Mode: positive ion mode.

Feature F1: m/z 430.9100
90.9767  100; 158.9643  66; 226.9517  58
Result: Reads as inorganic or metal-containing ion. (p = 0.80). Retention 10.8 min.

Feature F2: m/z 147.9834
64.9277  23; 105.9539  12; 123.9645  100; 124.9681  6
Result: Reads as inorganic or metal-containing ion. (p = 0.80). Retention 10.8 min.

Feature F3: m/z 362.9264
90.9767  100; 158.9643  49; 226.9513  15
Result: Likely salt cluster ion: C5H5O10Na6+. (p = 0.94). Retention 10.8 min.

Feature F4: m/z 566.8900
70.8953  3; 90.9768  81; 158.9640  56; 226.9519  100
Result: Reads as inorganic or metal-containing ion. (p = 0.80). Retention 10.9 min.

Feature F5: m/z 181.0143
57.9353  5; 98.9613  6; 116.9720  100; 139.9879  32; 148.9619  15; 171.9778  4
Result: Reads as inorganic or metal-containing ion. (p = 0.80). Retention 11.0 min.

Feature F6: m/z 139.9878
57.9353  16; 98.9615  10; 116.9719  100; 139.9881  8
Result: Reads as inorganic or metal-containing ion. (p = 0.80). Retention 11.0 min.

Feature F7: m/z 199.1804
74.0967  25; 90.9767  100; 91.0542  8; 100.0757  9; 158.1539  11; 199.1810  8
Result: Best ion formula, uncertain: C11H23N2O+. Some main peaks are unassigned, so the spectrum may be mixed. Retention 11.1 min.

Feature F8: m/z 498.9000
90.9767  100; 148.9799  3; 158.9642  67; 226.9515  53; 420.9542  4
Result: Likely salt cluster ion: C7H3O10F6Na6+. (p = 0.96). Retention 11.1 min.

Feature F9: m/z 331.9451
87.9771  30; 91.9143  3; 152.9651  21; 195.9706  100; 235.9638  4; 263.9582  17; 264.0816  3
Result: Reads as inorganic or metal-containing ion. (p = 0.80). Retention 11.2 min.

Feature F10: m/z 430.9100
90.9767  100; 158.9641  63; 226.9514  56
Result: Reads as inorganic or metal-containing ion. (p = 0.80). Retention 11.3 min.

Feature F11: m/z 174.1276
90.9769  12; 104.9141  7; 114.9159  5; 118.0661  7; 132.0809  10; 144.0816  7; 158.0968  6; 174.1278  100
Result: C12H16N+; most likely C12H15N as [M+H]+. No structure assigned. (p = 0.96). Retention 11.3 min.
Possible structures for C12H15N [M+H]+ (probability): 0.47 2,2,4-Trimethyl-1,2-dihydroquinoline, CC1=CC(C)(C)Nc2ccccc21; 0.04 2,3,4-trimethyl-1,2-dihydroquinoline, CC1=C(C)C(C)Nc2ccccc21; 0.49 other

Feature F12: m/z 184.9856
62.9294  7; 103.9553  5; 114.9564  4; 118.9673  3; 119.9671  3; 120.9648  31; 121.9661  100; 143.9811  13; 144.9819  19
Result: Reads as inorganic or metal-containing ion. (p = 0.80). Retention 11.3 min.

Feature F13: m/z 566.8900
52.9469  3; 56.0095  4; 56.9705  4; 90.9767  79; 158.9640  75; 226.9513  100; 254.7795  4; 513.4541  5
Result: Reads as inorganic or metal-containing ion. (p = 0.80). Retention 11.4 min.

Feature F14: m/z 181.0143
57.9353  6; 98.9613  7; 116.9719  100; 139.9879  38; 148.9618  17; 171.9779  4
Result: Reads as inorganic or metal-containing ion. (p = 0.80). Retention 11.5 min.

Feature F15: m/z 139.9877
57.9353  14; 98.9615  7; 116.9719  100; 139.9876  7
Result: Reads as inorganic or metal-containing ion. (p = 0.80). Retention 11.5 min.

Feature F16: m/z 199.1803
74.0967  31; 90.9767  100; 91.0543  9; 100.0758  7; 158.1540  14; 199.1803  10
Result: Fragment formulas: 158.1540 C9H20NO+, 91.0543 C7H7+, 74.0967 C4H12N+. Best ion formula, uncertain: C11H23N2O+. Some main peaks are unassigned, so the spectrum may be mixed. Retention 11.6 min.

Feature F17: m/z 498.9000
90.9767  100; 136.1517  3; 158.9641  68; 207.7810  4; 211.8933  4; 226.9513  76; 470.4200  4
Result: Likely salt cluster ion: C7H3O10F6Na6+. (p = 0.96). Retention 11.6 min.

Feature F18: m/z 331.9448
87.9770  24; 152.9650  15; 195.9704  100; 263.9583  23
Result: Reads as inorganic or metal-containing ion. (p = 0.80). Retention 11.7 min.

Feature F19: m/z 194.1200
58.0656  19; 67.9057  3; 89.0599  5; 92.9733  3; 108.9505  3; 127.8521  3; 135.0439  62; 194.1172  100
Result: C11H16NO2+; most likely C11H15NO2 as [M+H]+. No structure assigned. (p = 0.82). Retention 11.7 min.
Possible structures for C11H15NO2 [M+H]+ (probability): 0.20 Butyl 4-aminobenzoate, CCCCOC(=O)c1ccc(N)cc1; 0.04 pentyl pyridine-4-carboxylate, CCCCCOC(=O)c1ccncc1; 0.76 other

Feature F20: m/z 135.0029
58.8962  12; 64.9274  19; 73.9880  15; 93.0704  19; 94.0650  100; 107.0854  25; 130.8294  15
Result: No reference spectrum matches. No confident formula. Retention 11.7 min.

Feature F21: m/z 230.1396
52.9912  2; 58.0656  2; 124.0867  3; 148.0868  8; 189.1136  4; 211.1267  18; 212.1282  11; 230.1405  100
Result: Ion formula C12H16N5+; adduct and structure open. This scan alone may not settle the call. Retention 11.7 min.

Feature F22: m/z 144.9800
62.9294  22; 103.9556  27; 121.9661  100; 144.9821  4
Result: Reads as inorganic or metal-containing ion. This scan alone may not settle the call. (p = 0.78). Retention 11.7 min.

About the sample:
Mass spectrometer: Q Exactive
Study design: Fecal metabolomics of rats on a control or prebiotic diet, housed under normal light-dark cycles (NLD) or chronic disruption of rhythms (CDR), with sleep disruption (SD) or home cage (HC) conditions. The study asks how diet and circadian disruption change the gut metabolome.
Run details: run type: blank
Project: ONR Primary - Rat - fecal
Repository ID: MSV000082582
